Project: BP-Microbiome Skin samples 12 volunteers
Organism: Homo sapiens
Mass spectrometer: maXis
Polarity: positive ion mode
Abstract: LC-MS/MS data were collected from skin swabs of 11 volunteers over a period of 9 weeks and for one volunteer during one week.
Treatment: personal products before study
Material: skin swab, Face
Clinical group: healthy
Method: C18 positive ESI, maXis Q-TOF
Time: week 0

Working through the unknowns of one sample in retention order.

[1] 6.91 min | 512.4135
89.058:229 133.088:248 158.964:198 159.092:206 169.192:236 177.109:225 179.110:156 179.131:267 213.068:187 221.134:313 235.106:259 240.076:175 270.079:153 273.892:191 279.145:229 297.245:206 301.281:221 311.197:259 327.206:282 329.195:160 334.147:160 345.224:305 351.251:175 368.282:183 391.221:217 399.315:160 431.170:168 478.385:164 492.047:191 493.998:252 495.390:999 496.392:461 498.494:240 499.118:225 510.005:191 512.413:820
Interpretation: Best ion formula, uncertain: C26H58NO8+. A better scan would help confirm this.

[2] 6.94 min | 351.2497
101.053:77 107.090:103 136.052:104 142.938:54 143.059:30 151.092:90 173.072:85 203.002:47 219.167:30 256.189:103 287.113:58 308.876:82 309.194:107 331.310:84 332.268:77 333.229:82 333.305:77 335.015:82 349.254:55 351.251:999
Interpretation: Best ion formula, uncertain: C19H36NaO4+. Another ion of the same compound would help confirm this.

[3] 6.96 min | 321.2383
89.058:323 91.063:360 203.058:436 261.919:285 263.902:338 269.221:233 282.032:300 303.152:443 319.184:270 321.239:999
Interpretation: Best ion formula, uncertain: C18H34NaO3+. Another ion of the same compound would help confirm this. Some main peaks are unassigned, so the spectrum may be mixed.

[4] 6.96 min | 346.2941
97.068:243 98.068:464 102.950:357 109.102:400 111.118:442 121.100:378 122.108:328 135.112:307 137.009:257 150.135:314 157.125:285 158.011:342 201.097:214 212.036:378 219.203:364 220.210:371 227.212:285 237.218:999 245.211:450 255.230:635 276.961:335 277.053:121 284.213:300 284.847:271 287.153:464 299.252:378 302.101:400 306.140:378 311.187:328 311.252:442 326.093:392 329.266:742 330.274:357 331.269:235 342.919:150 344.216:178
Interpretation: Best ion formula, uncertain: C19H40NO4+. A better scan would help confirm this. Some main peaks are unassigned, so the spectrum may be mixed.

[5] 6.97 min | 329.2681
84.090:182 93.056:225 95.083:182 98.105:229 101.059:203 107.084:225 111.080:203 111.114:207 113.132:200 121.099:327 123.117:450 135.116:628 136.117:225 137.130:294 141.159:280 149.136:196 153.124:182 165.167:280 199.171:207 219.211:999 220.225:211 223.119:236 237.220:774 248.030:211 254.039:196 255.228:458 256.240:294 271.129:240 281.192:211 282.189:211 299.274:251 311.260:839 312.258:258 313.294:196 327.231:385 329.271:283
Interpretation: Probably MG 16:1, C19H36O4, as [M+H]+. Some main peaks are unassigned, so the spectrum may be mixed.

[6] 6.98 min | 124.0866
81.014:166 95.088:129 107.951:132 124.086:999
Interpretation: Best ion formula, uncertain: C6H10N3+. A better scan would help confirm this.

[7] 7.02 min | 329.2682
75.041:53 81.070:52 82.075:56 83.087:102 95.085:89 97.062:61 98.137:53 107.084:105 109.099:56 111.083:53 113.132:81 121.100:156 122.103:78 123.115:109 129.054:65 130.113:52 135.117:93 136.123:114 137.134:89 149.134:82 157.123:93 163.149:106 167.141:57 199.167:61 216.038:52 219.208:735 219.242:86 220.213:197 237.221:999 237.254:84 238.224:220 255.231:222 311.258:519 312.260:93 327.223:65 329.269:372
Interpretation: C19H37O4+; most likely C19H36O4 as [M+H]+. No structure assigned.
Fragment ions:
81.070 C6H9+
83.087 C6H11+
95.085 C7H11+
107.084 C8H11+
113.132 C8H17+
121.100 C9H13+
123.115 C9H15+
129.054 C6H9O3+
135.117 C10H15+
149.134 C11H17+
157.123 C9H17O2+
163.149 C12H19+
167.141 C11H19O+
199.167 C12H23O2+
237.221 C16H29O+ (C3H8O3 lost)
255.231 C16H31O2+ (C3H6O2 lost)
311.258 C19H35O3+ (H2O lost)
329.269 C19H37O4+ precursor

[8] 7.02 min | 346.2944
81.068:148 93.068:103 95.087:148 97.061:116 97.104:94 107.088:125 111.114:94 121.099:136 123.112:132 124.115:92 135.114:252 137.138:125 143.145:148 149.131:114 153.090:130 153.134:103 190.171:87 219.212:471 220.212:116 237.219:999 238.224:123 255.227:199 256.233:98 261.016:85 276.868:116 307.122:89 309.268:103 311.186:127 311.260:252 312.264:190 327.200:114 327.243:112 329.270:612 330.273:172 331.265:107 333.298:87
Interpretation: Best ion formula, uncertain: C19H40NO4+.
Fragment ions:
95.087 C7H11+
149.131 C11H17+
153.090 C9H13O2+
219.212 C16H27+
237.219 C16H29O+
311.260 C19H35O3+ (H2O + NH3 lost)
329.270 C19H37O4+ (NH3 lost)

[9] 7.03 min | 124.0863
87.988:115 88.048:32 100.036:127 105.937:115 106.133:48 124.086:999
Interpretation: Best ion formula, uncertain: C6H10N3+. A better scan would help confirm this.

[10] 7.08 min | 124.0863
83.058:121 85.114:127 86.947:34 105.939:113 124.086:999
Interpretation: Composition C6H10N3+; not identified further. A better scan would help confirm this.

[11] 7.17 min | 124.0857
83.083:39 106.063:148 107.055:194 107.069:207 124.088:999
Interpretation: Composition C6H10N3+; not identified further. A better scan would help confirm this.

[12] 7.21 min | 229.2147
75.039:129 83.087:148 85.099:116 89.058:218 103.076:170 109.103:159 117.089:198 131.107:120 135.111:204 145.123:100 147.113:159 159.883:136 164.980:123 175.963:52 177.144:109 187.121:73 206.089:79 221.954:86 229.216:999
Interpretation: Composition C14H29O2+; not identified further. A better scan would help confirm this.

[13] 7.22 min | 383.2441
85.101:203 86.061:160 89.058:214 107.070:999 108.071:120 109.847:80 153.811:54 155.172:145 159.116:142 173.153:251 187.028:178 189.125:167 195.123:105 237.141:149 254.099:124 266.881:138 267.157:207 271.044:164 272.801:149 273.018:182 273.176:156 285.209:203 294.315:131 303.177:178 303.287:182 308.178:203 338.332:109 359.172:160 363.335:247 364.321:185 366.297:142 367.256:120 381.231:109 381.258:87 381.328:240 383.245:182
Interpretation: Precursor loses SO3 to 303.287. Fragments with one fitting formula: 107.070 C4H11O3+, 86.061 C4H8NO+, 85.101 C6H13+. Formula: undetermined. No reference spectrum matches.

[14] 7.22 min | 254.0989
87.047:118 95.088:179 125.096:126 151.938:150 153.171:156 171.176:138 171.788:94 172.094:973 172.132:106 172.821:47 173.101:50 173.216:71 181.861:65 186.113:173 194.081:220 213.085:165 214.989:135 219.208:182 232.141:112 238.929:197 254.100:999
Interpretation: Best ion formula, uncertain: C10H17NNaO5+. A better scan would help confirm this.

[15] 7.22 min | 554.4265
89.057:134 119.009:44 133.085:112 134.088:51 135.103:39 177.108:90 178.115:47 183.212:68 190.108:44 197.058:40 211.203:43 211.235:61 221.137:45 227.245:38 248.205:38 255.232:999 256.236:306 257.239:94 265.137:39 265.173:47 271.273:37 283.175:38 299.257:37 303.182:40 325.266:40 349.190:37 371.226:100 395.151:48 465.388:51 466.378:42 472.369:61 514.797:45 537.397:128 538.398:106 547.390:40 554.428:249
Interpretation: Best ion formula, uncertain: C28H60NO9+.
Fragment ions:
133.085 C6H13O3+
183.212 C13H27+
190.108 C8H16NO4+
221.137 C10H21O5+
255.232 C16H31O2+
303.182 C15H27O6+
371.226 C16H35O9+
537.397 C28H57O9+ (NH3 lost)
538.398 C27H56NO9+ (CH4 lost)
554.428 C28H60NO9+ precursor

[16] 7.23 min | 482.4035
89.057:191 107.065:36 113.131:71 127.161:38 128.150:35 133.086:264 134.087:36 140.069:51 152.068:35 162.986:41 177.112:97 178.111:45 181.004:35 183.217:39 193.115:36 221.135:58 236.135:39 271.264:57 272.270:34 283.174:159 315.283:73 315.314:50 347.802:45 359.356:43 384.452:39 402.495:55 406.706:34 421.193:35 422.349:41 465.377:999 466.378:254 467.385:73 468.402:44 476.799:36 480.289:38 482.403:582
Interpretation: C25H56NO7+; most likely C25H52O7 as [M+NH4]+. No structure assigned. Likely class: Organooxygen compounds.
Fragment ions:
113.131 C8H17+
283.174 C12H27O7+
422.349 C22H48NO6+ (C3H8O lost)
465.377 C25H53O7+ (NH3 lost)
482.403 C25H56NO7+ precursor
Candidates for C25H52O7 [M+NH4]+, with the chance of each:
CCCCCCCCCCCCCOCCOCCOCCOCCOCCOCCO 0.33
CC(C)CCCCCCCCCCOCCOCCOCCOCCOCCOCCO 0.15
other 0.52
